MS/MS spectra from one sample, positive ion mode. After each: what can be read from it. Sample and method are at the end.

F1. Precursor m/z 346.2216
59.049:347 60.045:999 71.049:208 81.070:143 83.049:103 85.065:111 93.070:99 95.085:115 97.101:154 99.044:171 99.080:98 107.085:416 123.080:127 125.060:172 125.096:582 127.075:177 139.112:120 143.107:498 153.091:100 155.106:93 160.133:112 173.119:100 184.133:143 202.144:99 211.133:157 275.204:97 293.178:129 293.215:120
Tentative composition C17H32NO6+. tR 3.0 min.
Assigned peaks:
59.049 = C3H7O+
71.049 = C4H7O+
81.070 = C6H9+
83.049 = C5H7O+
85.065 = C5H9O+
93.070 = C7H9+
95.085 = C7H11+
97.101 = C7H13+
99.044 = C5H7O2+
99.080 = C6H11O+
107.085 = C8H11+
125.060 = C7H9O2+
127.075 = C7H11O2+
139.112 = C9H15O+
143.107 = C8H15O2+
153.091 = C9H13O2+ (C8H19NO4 lost)
155.106 = C9H15O2+ (C8H17NO4 lost)
160.133 = C8H18NO2+ (C9H14O4 lost)
173.119 = C12H15N+•
184.133 = C10H18NO2+ (C7H14O4 lost)
202.144 = C10H20NO3+ (C7H12O3 lost)
211.133 = C12H19O3+ (C5H13NO3 lost)

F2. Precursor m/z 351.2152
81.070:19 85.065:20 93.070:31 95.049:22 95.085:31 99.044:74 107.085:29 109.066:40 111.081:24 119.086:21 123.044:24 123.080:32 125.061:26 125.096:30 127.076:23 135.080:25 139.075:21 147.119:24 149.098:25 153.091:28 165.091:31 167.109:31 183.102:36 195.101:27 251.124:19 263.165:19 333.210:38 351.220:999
By mass alone: 119.086 C9H11+, 109.066 C7H9O+, 107.085 C8H11+, 95.085 C7H11+, 93.070 C7H9+, 81.070 C6H9+. tR 3.1 min.

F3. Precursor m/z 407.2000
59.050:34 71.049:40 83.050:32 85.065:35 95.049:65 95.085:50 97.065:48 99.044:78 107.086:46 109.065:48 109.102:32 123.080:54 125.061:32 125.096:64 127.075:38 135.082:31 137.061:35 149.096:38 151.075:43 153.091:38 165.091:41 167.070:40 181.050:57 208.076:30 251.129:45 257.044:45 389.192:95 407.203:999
By mass alone: 109.102 C8H13+, 107.086 C8H11+, 95.085 C7H11+, 85.065 C5H9O+, 83.050 C5H7O+, 59.050 C3H7O+. Ranked ion formulas (unconfirmed): C17H31N2O9+ (score 0.31, explains 95%). tR 3.1 min.

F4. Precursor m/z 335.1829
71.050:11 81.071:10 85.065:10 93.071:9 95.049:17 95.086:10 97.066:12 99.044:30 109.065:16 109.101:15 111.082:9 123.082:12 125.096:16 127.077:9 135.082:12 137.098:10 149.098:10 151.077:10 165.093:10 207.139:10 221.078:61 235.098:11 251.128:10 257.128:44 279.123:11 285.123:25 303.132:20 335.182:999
C17H28NaO5+; most likely C17H28O5 as [M+Na]+. No structure assigned. A better scan would help confirm this. tR 3.0 min.
Assigned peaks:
71.050 = C4H7O+
81.071 = C6H9+
85.065 = C5H9O+
93.071 = C7H9+
95.049 = C6H7O+
95.086 = C7H11+
97.066 = C6H9O+
99.044 = C5H7O2+
109.065 = C7H9O+
109.101 = C8H13+
111.082 = C7H11O+
207.139 = C13H19O2+ (C4H9NaO3 lost)
221.078 = C10H14NaO4+ (C7H14O lost)
251.128 = C14H19O4+ (C3H9NaO lost)
335.182 = C17H28NaO5+ precursor

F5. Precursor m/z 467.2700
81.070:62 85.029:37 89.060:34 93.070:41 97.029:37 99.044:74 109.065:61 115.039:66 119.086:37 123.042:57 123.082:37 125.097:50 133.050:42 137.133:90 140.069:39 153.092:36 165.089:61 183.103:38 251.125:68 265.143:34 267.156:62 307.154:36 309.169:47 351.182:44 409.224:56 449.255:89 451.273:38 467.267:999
By mass alone: 137.133 C10H17+, 119.086 C9H11+, 115.039 C5H7O3+, 97.029 C5H5O2+, 93.070 C7H9+, 89.060 C4H9O2+, 85.029 C4H5O2+, 81.070 C6H9+. Possible markers: 89.060 (polyethylene glycol unit). tR 3.0 min.

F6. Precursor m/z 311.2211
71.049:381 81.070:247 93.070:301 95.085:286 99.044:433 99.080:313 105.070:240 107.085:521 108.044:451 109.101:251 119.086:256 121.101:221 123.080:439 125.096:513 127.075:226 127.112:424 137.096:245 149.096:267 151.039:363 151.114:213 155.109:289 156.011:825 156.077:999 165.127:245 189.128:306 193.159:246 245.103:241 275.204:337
Tentative composition C18H31O4+. tR 3.1 min.
Assigned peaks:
71.049 = C4H7O+
81.070 = C6H9+
93.070 = C7H9+
95.085 = C7H11+
99.044 = C5H7O2+
99.080 = C6H11O+
105.070 = C8H9+
107.085 = C8H11+
109.101 = C8H13+
119.086 = C9H11+ (C9H20O4 lost)
127.075 = C7H11O2+ (C11H20O2 lost)
127.112 = C8H15O+ (C10H16O3 lost)
137.096 = C9H13O+ (C9H18O3 lost)
149.096 = C10H13O+ (C8H18O3 lost)
151.039 = C8H7O3+ (C10H24O lost)
165.127 = C11H17O+ (C7H14O3 lost)
193.159 = C13H21O+ (C5H10O3 lost)

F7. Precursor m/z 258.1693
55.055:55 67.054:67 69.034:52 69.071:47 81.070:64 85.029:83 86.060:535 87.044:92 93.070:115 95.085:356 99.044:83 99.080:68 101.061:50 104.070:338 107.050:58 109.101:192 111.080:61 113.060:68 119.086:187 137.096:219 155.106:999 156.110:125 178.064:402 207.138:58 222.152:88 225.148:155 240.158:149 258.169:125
C13H24NO4+; most likely C13H23NO4 as [M+H]+. No structure assigned. tR 3.0 min.
Assigned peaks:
55.055 = C4H7+
67.054 = C5H7+ (C8H17NO4 lost)
69.034 = C4H5O+ (C9H19NO3 lost)
69.071 = C5H9+ (C8H15NO4 lost)
81.070 = C6H9+ (C7H15NO4 lost)
85.029 = C4H5O2+ (C9H19NO2 lost)
86.060 = C4H8NO+ (C9H16O3 lost)
87.044 = C4H7O2+ (C9H17NO2 lost)
93.070 = C7H9+ (C6H15NO4 lost)
95.085 = C7H11+ (C6H13NO4 lost)
99.044 = C5H7O2+ (C8H17NO2 lost)
99.080 = C6H11O+ (C7H13NO3 lost)
101.061 = C5H9O2+ (C8H15NO2 lost)
104.070 = C4H10NO2+ (C9H14O2 lost)
107.050 = C7H7O+ (C6H17NO3 lost)
109.101 = C8H13+ (C5H11NO4 lost)
111.080 = C7H11O+ (C6H13NO3 lost)
113.060 = C6H9O2+ (C7H15NO2 lost)
119.086 = C9H11+ (C4H13NO4 lost)
137.096 = C9H13O+ (C4H11NO3 lost)
155.106 = C9H15O2+ (C4H9NO2 lost)
240.158 = C13H22NO3+ (H2O lost)
258.169 = C13H24NO4+ precursor

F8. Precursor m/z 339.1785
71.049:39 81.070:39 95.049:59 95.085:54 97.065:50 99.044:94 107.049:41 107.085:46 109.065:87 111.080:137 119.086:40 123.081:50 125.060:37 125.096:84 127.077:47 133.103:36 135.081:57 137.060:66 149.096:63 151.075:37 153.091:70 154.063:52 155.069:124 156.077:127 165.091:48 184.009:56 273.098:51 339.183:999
By mass alone: 119.086 C9H11+, 107.085 C8H11+, 95.085 C7H11+, 81.070 C6H9+. tR 2.9 min.

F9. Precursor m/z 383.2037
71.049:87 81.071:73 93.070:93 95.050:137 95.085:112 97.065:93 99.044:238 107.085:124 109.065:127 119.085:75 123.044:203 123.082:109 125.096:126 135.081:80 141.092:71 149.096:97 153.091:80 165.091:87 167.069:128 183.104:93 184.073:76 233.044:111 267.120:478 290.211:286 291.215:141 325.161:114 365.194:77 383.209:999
Tentative composition C20H31O7+. A better scan would help confirm this. tR 3.0 min.
Assigned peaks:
71.049 = C4H7O+
81.071 = C6H9+
93.070 = C7H9+
95.050 = C6H7O+
95.085 = C7H11+
97.065 = C6H9O+
99.044 = C5H7O2+
107.085 = C8H11+
109.065 = C7H9O+
119.085 = C9H11+
123.044 = C7H7O2+
135.081 = C9H11O+
141.092 = C8H13O2+
149.096 = C10H13O+
153.091 = C9H13O2+
165.091 = C10H13O2+
167.069 = C9H11O3+
184.073 = C9H12O4+•
365.194 = C20H29O6+ (H2O lost)
383.209 = C20H31O7+ precursor

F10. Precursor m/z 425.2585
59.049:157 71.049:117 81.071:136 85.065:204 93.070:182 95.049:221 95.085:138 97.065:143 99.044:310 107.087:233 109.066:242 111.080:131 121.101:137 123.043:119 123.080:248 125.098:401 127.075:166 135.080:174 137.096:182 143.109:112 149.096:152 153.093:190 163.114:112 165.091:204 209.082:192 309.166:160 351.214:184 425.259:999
By mass alone: 109.066 C7H9O+, 107.087 C8H11+, 95.085 C7H11+, 93.070 C7H9+, 81.071 C6H9+, 59.049 C3H7O+. tR 3.1 min.

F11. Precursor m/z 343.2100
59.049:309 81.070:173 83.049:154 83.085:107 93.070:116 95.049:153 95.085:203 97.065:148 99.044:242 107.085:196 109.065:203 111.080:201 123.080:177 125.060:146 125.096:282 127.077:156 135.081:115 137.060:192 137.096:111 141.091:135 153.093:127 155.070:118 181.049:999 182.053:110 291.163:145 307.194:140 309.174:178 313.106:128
C18H31O6+; most likely C18H30O6 as [M+H]+. No structure assigned. tR 3.0 min.
Assigned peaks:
59.049 = C3H7O+
81.070 = C6H9+
83.049 = C5H7O+
83.085 = C6H11+
93.070 = C7H9+
95.049 = C6H7O+
95.085 = C7H11+
97.065 = C6H9O+
99.044 = C5H7O2+
107.085 = C8H11+
109.065 = C7H9O+
111.080 = C7H11O+
125.060 = C7H9O2+
135.081 = C9H11O+
137.060 = C8H9O2+
137.096 = C9H13O+
141.091 = C8H13O2+
155.070 = C8H11O3+ (C10H20O3 lost)
181.049 = C9H9O4+ (C9H22O2 lost)

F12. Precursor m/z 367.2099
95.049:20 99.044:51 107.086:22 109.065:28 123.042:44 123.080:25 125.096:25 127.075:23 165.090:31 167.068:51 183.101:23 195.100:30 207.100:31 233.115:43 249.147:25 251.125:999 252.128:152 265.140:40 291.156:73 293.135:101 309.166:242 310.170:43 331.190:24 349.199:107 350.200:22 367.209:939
C18H32NaO6+; most likely C18H32O6 as [M+Na]+. No structure assigned. Another ion of the same compound would help confirm this. tR 2.9 min.
Assigned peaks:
99.044 = C5H7O2+
123.042 = C5H8NaO2+
167.068 = C7H12NaO3+
233.115 = C12H18NaO3+ (C6H14O3 lost)
251.125 = C12H20NaO4+ (C6H12O2 lost)
265.140 = C13H22NaO4+ (C5H10O2 lost)
291.156 = C15H24NaO4+ (C3H8O2 lost)
293.135 = C14H22NaO5+ (C4H10O lost)
309.166 = C15H26NaO5+ (C3H6O lost)
349.199 = C18H30NaO5+ (H2O lost)
367.209 = C18H32NaO6+ precursor

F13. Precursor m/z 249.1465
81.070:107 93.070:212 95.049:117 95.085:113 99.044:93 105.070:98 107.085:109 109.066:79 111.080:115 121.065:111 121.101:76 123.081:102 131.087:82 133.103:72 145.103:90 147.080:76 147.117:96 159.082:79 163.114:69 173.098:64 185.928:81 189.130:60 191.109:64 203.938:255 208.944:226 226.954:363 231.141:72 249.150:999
Composition C15H21O3+; not identified further. tR 3.0 min.

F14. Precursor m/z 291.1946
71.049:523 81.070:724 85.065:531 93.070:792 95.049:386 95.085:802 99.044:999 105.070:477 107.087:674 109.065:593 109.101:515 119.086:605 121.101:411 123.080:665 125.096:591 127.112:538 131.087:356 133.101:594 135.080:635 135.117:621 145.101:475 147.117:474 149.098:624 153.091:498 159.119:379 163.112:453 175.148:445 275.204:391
Ranked ion formulas (unconfirmed): C18H27O3+ (score 0.65, explains 95%). If C18H27O3+: assigned ions: 175.148 C13H19+, 163.112 C11H15O+, 153.091 C9H13O2+, 147.117 C11H15+, 145.101 C11H13+, 135.117 C10H15+, 135.080 C9H11O+, 133.101 C10H13+, 127.112 C8H15O+, 119.086 C9H11+, 109.101 C8H13+, 109.065 C7H9O+, 107.087 C8H11+, 105.070 C8H9+, 99.044 C5H7O2+, 95.085 C7H11+, 95.049 C6H7O+, 93.070 C7H9+, 85.065 C5H9O+, 81.070 C6H9+, 71.049 C4H7O+. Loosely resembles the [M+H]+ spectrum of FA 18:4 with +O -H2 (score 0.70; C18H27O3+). tR 2.9 min.

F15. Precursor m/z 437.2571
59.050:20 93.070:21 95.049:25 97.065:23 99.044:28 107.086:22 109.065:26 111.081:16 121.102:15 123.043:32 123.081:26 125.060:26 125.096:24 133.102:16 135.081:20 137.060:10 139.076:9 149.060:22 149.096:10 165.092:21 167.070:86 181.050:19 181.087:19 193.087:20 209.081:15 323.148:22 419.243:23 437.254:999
By mass alone: 135.081 C9H11O+, 133.102 C10H13+, 111.081 C7H11O+, 109.065 C7H9O+, 107.086 C8H11+, 93.070 C7H9+, 59.050 C3H7O+. Ranked ion formulas (unconfirmed): C21H41O7S+ (score 0.14, explains 95%). tR 2.9 min.

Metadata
Organism or sample type: Homo sapiens
MS platform: Q Exactive
Preparation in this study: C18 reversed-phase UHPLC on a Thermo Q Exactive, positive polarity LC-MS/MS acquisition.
Material: feces
Method: C18 RP-UHPLC, positive mode, Q Exactive
Data set: ONR HumanStudy
